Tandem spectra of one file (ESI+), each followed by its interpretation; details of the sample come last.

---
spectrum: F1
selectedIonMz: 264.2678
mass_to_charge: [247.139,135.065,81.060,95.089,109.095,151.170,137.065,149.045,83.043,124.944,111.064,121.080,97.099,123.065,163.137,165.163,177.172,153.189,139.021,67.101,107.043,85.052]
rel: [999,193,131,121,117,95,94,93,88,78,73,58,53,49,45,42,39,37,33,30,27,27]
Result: Tentative composition C18H34N+. This scan alone may not settle the call. Much of the strong signal is not assigned to this ion. Retention 1473 s.

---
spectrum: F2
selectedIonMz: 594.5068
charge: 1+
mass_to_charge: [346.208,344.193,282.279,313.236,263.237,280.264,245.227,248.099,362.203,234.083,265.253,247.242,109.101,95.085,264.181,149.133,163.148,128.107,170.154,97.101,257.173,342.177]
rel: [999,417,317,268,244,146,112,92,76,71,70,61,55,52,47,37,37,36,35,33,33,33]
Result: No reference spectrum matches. No confident formula. By mass alone: 109.101 C8H13+, 95.085 C7H11+. Retention 1474 s.

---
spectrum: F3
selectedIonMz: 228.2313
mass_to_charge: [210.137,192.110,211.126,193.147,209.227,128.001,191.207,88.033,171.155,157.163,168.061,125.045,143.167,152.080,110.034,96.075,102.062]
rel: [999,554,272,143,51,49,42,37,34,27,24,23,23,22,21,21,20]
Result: Tentative composition C14H30NO+. This scan alone may not settle the call. Much of the strong signal is not assigned to this ion. Retention 1488 s.

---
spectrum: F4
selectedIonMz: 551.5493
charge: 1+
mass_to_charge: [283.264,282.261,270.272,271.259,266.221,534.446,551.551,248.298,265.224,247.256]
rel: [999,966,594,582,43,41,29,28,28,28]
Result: The ion is C35H71N2O2+. This scan alone may not settle the call. Much of the strong signal is not assigned to this ion. Retention 1498 s.

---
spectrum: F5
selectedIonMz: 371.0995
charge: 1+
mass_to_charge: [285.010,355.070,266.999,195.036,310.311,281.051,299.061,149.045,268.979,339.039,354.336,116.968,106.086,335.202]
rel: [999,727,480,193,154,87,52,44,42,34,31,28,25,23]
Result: Reads as siloxane background ion. Retention 1499 s.

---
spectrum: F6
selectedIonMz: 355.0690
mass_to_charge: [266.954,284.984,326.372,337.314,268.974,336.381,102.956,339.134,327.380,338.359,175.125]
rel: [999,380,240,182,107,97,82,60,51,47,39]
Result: Reads as siloxane background ion. This scan alone may not settle the call. Retention 1502 s.

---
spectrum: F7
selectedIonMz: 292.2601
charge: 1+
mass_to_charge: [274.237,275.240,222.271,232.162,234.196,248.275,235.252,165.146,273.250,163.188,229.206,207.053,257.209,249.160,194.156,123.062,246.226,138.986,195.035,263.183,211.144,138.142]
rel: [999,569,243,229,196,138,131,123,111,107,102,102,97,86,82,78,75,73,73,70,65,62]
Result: Tentative composition C17H35NNaO+. This ion alone may not settle the call. Much of the strong signal is not assigned to this ion. Retention 1505 s.

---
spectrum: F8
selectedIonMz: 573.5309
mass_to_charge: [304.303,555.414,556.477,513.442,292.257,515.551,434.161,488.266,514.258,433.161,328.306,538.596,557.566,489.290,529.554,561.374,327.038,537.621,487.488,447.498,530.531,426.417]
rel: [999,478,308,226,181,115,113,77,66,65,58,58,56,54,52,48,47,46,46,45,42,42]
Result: Tentative composition C35H70N2NaO2+. This ion alone may not settle the call. Retention 1506 s.

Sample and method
Organism: Homo sapiens
MS platform: LTQ Orbitrap Velos
Study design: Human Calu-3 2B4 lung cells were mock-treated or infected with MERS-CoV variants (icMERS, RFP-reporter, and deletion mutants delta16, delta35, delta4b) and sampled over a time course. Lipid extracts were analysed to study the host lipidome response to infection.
Treatment: MERS-CoV delta16 mutant infection
Time: 12 hours
Method: lipidomics, positive mode
Material: Calu-3 2B4 cells
Data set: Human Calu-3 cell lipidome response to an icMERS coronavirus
